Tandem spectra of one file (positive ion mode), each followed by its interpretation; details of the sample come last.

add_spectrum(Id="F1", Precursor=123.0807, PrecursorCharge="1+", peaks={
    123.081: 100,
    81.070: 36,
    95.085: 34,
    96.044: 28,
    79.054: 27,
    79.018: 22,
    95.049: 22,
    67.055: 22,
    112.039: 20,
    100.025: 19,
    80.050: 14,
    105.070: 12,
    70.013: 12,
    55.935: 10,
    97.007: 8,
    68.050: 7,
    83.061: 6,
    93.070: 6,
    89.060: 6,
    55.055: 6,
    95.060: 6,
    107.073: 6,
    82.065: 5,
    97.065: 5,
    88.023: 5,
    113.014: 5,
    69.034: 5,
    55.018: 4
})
Ion C8H11O+, likely [M+H]+ of C8H10O; structure open. Confidence 0.82. Retention time: 92 s.
Assigned peaks: 55.018 C3H3O+ (loss of C5H8); 55.055 C4H7+ (loss of C4H4O); 67.055 C5H7+ (loss of C3H4O); 69.034 C4H5O+ (loss of C4H6); 79.018 C5H3O+ (loss of C3H8); 79.054 C6H7+ (loss of C2H4O); 81.070 C6H9+ (loss of C2H2O); 93.070 C7H9+ (loss of CH2O); 95.049 C6H7O+ (loss of C2H4); 95.085 C7H11+ (loss of CO); 97.065 C6H9O+ (loss of C2H2); 105.070 C8H9+ (loss of H2O); 123.081 precursor

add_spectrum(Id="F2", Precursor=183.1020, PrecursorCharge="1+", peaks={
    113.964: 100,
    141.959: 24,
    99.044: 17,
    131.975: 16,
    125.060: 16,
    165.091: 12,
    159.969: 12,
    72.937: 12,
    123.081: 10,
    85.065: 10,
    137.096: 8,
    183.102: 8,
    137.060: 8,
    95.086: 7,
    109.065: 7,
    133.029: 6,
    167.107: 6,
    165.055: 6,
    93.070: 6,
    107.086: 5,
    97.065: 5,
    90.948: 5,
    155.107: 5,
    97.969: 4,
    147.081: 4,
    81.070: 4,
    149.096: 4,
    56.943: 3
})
Ion C10H15O3+, likely [M+H]+ of C10H14O3; structure open. Some main peaks are unassigned, so the spectrum may be mixed. Retention time: 92 s.

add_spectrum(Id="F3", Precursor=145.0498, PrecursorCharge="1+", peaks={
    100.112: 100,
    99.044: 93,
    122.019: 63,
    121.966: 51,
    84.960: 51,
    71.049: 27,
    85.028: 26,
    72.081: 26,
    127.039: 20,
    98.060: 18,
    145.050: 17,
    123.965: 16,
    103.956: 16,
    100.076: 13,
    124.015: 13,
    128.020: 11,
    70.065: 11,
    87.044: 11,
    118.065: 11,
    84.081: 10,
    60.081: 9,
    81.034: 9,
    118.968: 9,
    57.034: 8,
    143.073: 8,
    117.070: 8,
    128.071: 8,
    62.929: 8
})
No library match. No confident formula. Precursor loses H2O to 127.039, CH2O2 to 99.044, C2H4O2 to 85.028, C2H2O3 to 71.049. By mass alone: 127.039 C6H7O3+, 99.044 C5H7O2+, 87.044 C4H7O2+, 85.028 C4H5O2+, 81.034 C5H5O+, 71.049 C4H7O+, 57.034 C3H5O+. Often a marker: 85.028 (the acylcarnitine marker); isomers are possible. Retention time: 93 s.

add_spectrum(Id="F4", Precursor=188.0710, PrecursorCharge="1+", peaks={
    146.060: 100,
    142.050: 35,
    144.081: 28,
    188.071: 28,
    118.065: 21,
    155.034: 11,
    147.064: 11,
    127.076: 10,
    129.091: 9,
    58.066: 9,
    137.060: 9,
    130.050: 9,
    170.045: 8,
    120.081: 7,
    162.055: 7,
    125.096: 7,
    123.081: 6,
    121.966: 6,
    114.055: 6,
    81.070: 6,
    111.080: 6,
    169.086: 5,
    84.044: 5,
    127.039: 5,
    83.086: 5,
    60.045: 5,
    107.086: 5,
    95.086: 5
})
Tentative composition C11H10NO2+. Confidence 0.86. Retention time: 95 s.
Assigned peaks: 84.044 C4H6NO+; 118.065 C8H8N+ (loss of C3H2O2); 144.081 C10H10N+ (loss of CO2); 146.060 C9H8NO+ (loss of C2H2O); 162.055 C9H8NO2+ (loss of C2H2); 188.071 precursor

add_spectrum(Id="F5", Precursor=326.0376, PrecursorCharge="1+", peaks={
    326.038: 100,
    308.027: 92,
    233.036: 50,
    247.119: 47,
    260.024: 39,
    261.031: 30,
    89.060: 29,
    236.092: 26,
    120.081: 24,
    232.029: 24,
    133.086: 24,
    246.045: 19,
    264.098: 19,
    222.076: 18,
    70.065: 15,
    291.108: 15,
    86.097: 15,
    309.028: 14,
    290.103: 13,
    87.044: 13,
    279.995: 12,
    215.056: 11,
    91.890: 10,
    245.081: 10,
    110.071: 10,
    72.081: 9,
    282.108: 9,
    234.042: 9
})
[M+H]+ of C11H11N5O3S2, probably Urothion, CSc1c(C(O)CO)sc2nc3nc(N)[nH]c(=O)c3nc12. Class: Pteridines and derivatives. Confidence 0.72. Retention time: 95 s.
Assigned peaks: 70.065 C4H8N+; 87.044 C4H7O2+; 110.071 C5H8N3+; 120.081 C8H10N+; 215.056 C10H7N4O2+; 232.029 C9H6N5OS+ (loss of C2H6O2S); 233.036 C9H7N5OS+•; 246.045 C10H8N5OS+ (loss of CH4O2S); 260.024 C10H6N5O2S+ (loss of CH6OS); 261.031 C10H7N5O2S+•; 308.027 C11H10N5O2S2+ (loss of H2O); 326.038 precursor
Chance of each structure for C11H11N5O3S2 [M+H]+: Urothion, CSc1c(C(O)CO)sc2nc3nc(N)[nH]c(=O)c3nc12 (0.72); not listed (0.28)

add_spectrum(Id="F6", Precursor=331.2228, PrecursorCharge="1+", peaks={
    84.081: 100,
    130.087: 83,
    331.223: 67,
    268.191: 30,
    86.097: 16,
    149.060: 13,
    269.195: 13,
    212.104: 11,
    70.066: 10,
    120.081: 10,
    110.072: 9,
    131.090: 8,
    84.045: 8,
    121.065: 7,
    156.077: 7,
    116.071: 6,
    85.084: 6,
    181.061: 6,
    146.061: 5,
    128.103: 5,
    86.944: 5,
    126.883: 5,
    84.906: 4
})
Tentative composition C16H31N2O5+. Confidence 0.59. Retention time: 96 s.
Assigned peaks: 70.066 C4H8N+; 84.045 C4H6NO+; 84.081 C5H10N+; 86.097 C5H12N+; 116.071 C5H10NO2+; 120.081 C8H10N+; 121.065 C8H9O+; 130.087 C6H12NO2+; 146.061 C9H8NO+; 149.060 C9H9O2+; 181.061 C8H9N2O3+; 268.191 C15H26NO3+ (loss of CH5NO2); 331.223 precursor

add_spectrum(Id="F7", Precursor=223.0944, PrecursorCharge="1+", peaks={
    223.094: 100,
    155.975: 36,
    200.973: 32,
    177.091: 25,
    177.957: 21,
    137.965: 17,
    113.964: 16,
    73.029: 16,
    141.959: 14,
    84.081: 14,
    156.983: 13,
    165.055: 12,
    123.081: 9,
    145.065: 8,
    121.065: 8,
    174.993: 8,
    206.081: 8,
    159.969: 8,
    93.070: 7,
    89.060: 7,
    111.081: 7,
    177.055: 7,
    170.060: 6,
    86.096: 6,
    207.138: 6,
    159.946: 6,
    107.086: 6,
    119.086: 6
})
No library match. No confident formula. By mass alone: 123.081 C8H11O+, 111.081 C7H11O+, 107.086 C8H11+, 93.070 C7H9+, 89.060 C4H9O2+, 86.096 C5H12N+, 84.081 C5H10N+, 73.029 C3H5O2+. Often a marker: 89.060 (polyethylene glycol unit), 86.096 (leucine or isoleucine immonium), 84.081 (lysine or pipecolate immonium); isomers are possible. Retention time: 96 s.

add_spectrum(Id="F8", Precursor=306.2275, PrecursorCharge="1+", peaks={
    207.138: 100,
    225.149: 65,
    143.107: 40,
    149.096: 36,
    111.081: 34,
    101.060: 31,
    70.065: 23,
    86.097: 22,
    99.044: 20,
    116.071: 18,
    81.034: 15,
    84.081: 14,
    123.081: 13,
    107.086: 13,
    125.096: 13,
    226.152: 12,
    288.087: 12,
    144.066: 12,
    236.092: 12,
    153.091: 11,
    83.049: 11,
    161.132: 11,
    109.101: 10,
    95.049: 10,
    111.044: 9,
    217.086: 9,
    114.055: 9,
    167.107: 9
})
Tentative composition C15H32NO5+. Confidence 0.77. Retention time: 97 s.
Assigned peaks: 81.034 C5H5O+; 83.049 C5H7O+; 95.049 C6H7O+; 99.044 C5H7O2+; 101.060 C5H9O2+; 107.086 C8H11+; 109.101 C8H13+; 111.044 C6H7O2+; 111.081 C7H11O+; 123.081 C8H11O+; 125.096 C8H13O+; 143.107 C8H15O2+; 149.096 C10H13O+; 153.091 C9H13O2+; 161.132 C12H17+; 167.107 C10H15O2+; 207.138 C13H19O2+ (loss of C2H13NO3); 225.149 C13H21O3+ (loss of C2H11NO2)

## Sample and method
Organism: Homo sapiens
Instrument: Q Exactive
Study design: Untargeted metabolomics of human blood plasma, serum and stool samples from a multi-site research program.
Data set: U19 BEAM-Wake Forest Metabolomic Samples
